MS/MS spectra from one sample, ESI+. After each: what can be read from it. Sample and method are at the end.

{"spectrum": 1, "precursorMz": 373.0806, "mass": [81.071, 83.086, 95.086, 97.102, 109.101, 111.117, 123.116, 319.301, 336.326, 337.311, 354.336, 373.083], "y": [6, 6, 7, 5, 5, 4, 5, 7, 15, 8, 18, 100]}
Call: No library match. No formula scored well. Low-mass fragments fit 111.117 C8H15+, 97.102 C7H13+, 95.086 C7H11+, 83.086 C6H11+, 81.071 C6H9+. Retention 12.1 min.

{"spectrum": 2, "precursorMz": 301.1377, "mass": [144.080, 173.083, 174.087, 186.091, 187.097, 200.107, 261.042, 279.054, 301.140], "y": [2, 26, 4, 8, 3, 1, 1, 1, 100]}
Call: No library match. Ranked ion formulas (unconfirmed): C13H21N2O6+ (score 0.11, explains 80%). Low-mass fragments fit 144.080 C10H10N+. Retention 12.5 min.

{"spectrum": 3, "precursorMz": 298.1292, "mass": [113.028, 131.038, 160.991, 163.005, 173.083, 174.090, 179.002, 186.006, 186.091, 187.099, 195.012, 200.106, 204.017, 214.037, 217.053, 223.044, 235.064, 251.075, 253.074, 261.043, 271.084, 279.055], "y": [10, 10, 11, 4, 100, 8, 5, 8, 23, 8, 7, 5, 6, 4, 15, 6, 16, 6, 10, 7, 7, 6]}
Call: Reads as calcium adduct ion (CaC13H24NO4+). Confidence 0.72. Retention 12.5 min.

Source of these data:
Organism: Burkholderia
Acquired on: impact
Time: 48 h
Medium: LB
Extract: ethyl acetate
Study: Burkholderia trimethoprim LB
MassIVE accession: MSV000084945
